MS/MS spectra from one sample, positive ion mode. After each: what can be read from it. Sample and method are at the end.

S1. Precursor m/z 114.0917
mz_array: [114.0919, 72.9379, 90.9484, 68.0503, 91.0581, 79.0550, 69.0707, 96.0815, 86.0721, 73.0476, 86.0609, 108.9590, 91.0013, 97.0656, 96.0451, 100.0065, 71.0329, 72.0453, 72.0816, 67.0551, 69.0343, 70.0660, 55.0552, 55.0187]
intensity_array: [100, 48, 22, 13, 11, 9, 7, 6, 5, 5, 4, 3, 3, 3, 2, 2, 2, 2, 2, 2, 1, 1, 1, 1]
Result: C6H12NO+; most likely C6H11NO as [M+H]+. No structure assigned. It comes off at 0.8 min.

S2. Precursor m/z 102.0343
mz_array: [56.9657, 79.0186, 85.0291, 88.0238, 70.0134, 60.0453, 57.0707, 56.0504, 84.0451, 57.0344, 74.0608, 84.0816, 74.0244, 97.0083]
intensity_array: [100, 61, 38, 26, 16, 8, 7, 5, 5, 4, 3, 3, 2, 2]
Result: Formula: undetermined. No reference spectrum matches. It comes off at 0.8 min.

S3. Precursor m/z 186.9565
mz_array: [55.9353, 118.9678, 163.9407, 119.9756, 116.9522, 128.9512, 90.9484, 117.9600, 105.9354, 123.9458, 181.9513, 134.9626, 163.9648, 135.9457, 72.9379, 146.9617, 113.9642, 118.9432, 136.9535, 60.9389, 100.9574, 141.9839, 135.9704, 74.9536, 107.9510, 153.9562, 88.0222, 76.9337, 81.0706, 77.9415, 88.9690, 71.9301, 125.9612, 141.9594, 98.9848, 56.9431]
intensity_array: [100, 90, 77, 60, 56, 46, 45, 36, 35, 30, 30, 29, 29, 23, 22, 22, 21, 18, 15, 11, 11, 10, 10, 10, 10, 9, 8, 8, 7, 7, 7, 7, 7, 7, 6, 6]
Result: Likely inorganic or metal-containing ion. (p = 0.80). It comes off at 0.8 min.

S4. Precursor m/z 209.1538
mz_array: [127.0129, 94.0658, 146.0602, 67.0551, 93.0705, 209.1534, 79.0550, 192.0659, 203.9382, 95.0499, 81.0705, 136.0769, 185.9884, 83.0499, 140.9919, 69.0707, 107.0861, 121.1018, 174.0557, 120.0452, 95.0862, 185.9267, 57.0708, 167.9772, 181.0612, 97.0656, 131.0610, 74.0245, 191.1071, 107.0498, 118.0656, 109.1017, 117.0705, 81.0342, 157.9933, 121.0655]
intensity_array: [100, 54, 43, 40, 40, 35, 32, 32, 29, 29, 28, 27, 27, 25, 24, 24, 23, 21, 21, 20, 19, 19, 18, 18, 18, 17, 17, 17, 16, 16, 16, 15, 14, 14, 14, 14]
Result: Ion formula probably C13H21O2+. A better scan would help confirm this. Much of the strong signal is not assigned to this ion. It comes off at 0.9 min.

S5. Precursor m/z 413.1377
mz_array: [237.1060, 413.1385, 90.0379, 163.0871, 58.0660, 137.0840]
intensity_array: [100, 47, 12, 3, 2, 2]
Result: C18H25N2O7S+; most likely C18H24N2O7S as [M+H]+. No structure assigned. (p = 0.78). It comes off at 0.9 min.
Peaks:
- 413.1385 precursor
- 237.1060 C12H17N2OS+
- 90.0379 C3H8NS+
Possible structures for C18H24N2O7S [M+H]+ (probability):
- Cc1cc(OC2OC(C(=O)O)C(O)C(O)C2O)cc(C)c1NC1=NCCCS1: 0.28
- Cc1ccc(OC2OC(C(=O)O)C(O)C(O)C2O)c(C)c1NC1=NCCCS1: 0.26
- something else: 0.46

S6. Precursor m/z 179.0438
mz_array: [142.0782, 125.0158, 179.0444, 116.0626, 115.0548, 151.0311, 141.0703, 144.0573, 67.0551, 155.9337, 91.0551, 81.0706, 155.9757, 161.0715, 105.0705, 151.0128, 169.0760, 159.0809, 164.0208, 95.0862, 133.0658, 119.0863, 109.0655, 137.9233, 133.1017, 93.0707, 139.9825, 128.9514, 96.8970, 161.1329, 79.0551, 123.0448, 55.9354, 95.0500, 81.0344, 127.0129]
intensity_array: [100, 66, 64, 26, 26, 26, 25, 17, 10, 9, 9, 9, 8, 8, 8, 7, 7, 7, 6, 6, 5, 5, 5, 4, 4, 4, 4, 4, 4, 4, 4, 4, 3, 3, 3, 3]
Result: Formula: undetermined. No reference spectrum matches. It comes off at 0.9 min.

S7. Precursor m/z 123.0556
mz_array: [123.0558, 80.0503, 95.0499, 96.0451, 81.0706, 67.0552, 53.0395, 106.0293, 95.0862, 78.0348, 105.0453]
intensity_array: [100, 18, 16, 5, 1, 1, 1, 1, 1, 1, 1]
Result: [M+H]+ of C6H6N2O; a weak lead is Nicotinamide, NC(=O)c1cccnc1 or something close to it. Likely class: Pyridines and derivatives. (p = 0.67). It comes off at 0.9 min.
Peaks:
- 123.0558 precursor
- 106.0293 C6H4NO+ (NH3 lost)
- 96.0451 C5H6NO+ (HCN lost)
- 80.0503 C5H6N+ (HNCO lost)
- 67.0552 C5H7+ (CN2O lost)
- 53.0395 C4H5+ (C2H2N2O lost)
Possible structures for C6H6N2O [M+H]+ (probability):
- Nicotinamide, NC(=O)c1cccnc1: 0.48
- something else: 0.52

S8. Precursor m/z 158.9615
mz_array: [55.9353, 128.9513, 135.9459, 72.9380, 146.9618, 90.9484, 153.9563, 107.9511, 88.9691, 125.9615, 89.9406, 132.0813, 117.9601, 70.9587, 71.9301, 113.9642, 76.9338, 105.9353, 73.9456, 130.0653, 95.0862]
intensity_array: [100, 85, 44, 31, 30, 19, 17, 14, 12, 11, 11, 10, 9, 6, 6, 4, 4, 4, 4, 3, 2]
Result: Likely inorganic or metal-containing ion. (p = 0.80). It comes off at 0.9 min.

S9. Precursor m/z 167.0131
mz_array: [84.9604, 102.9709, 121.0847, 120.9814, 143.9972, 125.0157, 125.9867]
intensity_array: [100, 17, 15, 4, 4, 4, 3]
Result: Likely inorganic or metal-containing ion. (p = 0.80). It comes off at 0.9 min.

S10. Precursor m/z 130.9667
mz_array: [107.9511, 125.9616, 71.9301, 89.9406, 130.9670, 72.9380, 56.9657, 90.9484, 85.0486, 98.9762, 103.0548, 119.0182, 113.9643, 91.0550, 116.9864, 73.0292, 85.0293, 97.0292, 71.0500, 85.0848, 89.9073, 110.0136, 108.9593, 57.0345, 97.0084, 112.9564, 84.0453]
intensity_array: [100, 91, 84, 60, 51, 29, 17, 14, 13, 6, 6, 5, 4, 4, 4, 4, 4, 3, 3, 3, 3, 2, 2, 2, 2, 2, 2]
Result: Likely inorganic or metal-containing ion. (p = 0.80). It comes off at 1.0 min.

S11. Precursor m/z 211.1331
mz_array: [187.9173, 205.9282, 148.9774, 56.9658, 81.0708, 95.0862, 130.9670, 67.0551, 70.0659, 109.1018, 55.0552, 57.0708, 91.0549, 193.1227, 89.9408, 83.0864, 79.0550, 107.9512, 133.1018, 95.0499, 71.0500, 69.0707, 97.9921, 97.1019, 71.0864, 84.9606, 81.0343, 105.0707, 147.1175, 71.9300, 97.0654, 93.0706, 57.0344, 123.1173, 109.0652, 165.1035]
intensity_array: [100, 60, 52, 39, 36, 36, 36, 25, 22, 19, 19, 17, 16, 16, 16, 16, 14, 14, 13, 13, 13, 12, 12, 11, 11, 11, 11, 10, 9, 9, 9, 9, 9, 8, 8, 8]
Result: Losses from the precursor: H2O to 193.1227. Low-mass fragments fit 165.1035 C9H13N2O+, 147.1175 C11H15+, 133.1018 C10H13+, 123.1173 C9H15+, 109.1018 C8H13+, 109.0652 C7H9O+, 105.0707 C8H9+, 97.1019 C7H13+, 97.0654 C6H9O+, 95.0862 C7H11+, 95.0499 C6H7O+, 93.0706 C7H9+, 91.0549 C7H7+, 83.0864 C6H11+, 81.0708 C6H9+, 81.0343 C5H5O+, 79.0550 C6H7+, 71.0864 C5H11+, 71.0500 C4H7O+, 69.0707 C5H9+, 67.0551 C5H7+, 57.0708 C4H9+, 57.0344 C3H5O+, 55.0552 C4H7+. Often a marker: 91.0549 (benzyl or tropylium); isomers are possible. Formula: undetermined. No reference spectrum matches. It comes off at 1.0 min.

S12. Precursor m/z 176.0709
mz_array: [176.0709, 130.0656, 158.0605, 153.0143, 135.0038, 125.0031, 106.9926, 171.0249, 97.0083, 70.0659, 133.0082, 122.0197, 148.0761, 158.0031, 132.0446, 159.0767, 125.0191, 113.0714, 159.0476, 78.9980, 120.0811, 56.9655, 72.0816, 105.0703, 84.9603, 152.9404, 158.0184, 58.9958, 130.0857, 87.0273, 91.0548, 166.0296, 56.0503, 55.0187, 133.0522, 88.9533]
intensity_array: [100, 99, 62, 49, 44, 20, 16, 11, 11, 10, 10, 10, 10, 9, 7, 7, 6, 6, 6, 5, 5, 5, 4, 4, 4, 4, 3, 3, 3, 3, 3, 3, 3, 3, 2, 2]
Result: C10H10NO2+; most likely C10H9NO2 as [M+H]+. No structure assigned. It comes off at 1.1 min.

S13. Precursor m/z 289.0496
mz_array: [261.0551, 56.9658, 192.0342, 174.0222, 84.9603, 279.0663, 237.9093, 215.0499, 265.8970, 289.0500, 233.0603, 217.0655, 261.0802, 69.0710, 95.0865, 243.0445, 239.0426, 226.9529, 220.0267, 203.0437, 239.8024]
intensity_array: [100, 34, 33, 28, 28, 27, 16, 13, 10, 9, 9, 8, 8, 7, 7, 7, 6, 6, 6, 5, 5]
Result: Losses from the precursor: CO to 261.0551, C2H2O3 to 215.0499. Low-mass fragments fit 95.0865 C7H11+, 69.0710 C5H9+. Formula: undetermined. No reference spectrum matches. It comes off at 1.1 min.

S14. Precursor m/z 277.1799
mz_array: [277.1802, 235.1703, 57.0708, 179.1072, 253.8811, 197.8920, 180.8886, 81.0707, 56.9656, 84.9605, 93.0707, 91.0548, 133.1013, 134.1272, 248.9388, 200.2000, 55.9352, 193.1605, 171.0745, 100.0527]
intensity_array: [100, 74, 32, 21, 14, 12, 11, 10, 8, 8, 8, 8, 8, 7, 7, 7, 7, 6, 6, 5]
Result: Ion formula probably C17H25O3+. (p = 0.64). It comes off at 1.1 min.
Peaks:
- 277.1802 precursor
- 235.1703 C15H23O2+ (C2H2O lost)
- 193.1605 C13H21O+ (C4H4O2 lost)
- 179.1072 C11H15O2+ (C6H10O lost)
- 133.1013 C10H13+
- 93.0707 C7H9+
- 91.0548 C7H7+
- 81.0707 C6H9+
- 57.0708 C4H9+
Possible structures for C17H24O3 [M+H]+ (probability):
- (2,6-ditert-butyl-4-formylphenyl) acetate, CC(=O)Oc1c(C(C)(C)C)cc(C=O)cc1C(C)(C)C: 0.46
- something else: 0.54

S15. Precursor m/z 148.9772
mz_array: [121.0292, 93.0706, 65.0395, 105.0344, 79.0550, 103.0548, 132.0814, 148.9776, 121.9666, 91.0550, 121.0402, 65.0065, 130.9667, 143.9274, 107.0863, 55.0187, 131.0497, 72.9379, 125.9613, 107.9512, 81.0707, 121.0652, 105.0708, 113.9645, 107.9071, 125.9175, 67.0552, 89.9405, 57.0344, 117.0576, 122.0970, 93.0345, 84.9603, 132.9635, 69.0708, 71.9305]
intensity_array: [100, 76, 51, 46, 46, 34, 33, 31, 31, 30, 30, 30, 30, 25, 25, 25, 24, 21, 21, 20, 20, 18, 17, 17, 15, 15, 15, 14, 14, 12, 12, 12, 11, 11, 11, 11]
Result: Losses from the precursor: H2O to 130.9667, HCN to 121.9666. Formula: undetermined. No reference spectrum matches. It comes off at 1.1 min.

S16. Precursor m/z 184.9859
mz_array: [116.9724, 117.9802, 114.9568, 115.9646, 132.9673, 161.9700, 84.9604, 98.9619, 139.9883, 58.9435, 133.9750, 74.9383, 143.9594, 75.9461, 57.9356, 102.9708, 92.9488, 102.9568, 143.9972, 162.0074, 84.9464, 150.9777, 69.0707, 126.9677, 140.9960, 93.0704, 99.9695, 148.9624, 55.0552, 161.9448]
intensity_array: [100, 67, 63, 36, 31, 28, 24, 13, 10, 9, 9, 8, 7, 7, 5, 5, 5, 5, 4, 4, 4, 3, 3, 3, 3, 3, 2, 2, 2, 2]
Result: Likely inorganic or metal-containing ion. (p = 0.80). It comes off at 1.1 min.

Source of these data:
Species: Mus musculus
Mass spectrometer: Q Exactive Plus
Sample metadata: treatment: uninfected control; latitude and longitude as deposited: 35.19 N, 97.44 W; health: healthy; material: plasma; method: C8 reverse phase, positive polarity, ddMS2, Q Exactive Plus; extract: methanol-water then dichloromethane-methanol
Dataset: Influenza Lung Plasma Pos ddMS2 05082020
